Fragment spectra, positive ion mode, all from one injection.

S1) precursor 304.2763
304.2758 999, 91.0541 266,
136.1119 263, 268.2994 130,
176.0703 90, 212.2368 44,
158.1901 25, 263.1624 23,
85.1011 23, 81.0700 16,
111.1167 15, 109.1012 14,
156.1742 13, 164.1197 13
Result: Best ion formula, uncertain: C18H39ClN+. RT = 598 s

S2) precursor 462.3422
462.3420 999 "C24H48NO7+ (precursor)", 104.1068 980 "C5H14NO+",
132.1017 197 "C6H14NO2+", 86.0964 34
Result: [M+H]+ of C24H47NO7; a weak lead is LDGCC 14:0, CCCCCCCCCCCCCC(=O)OCC(O)COC(OCC[N+](C)(C)C)C(=O)[O-] or something close to it. Estimated probability 0.63. RT = 599 s.
Possible structures for C24H47NO7 [M+H]+ (probability): LDGCC 14:0, CCCCCCCCCCCCCC(=O)OCC(O)COC(OCC[N+](C)(C)C)C(=O)[O-]: 0.63; not listed: 0.37

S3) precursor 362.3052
91.0542 999 "C7H7+", 362.3057 799 "C23H40NO2+ (precursor)",
270.2427 354 "C16H32NO2+ loss of C7H8", 102.0548 185 "C4H8NO2+",
226.2524 136 "C15H32N+", 321.2055 100,
242.2477 60 "C15H32NO+", 121.1011 35,
126.0218 35, 95.0854 35,
303.1955 33, 109.1011 31,
344.2276 29, 133.1010 28
Result: Likely formula C23H40NO2 ([M]+, ion C23H40NO2+). Estimated probability 0.89. RT = 600 s.
Possible structures for C23H40NO2 [M]+ (probability): CCCCCCCCCCCCC(C(=O)O)[N+](C)(C)Cc1ccccc1 (in silico): 0.11; CCCCCCCCCCCCC[N+](C)(CC(=O)O)Cc1ccccc1 (in silico): 0.03; not listed: 0.86

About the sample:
Source given for the study: environmental samples
Acquired on: Q Exactive
Preparation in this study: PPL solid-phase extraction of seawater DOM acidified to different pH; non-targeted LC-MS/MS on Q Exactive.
Treatment: sample pH 3 before extraction
Extract: PPL solid-phase extraction at pH 3
Setting: coastal pier, seawater
Material: seawater dissolved organic matter
Project: Non-targted LC-MS/MS of SIO Pier DOM samples pH-opti
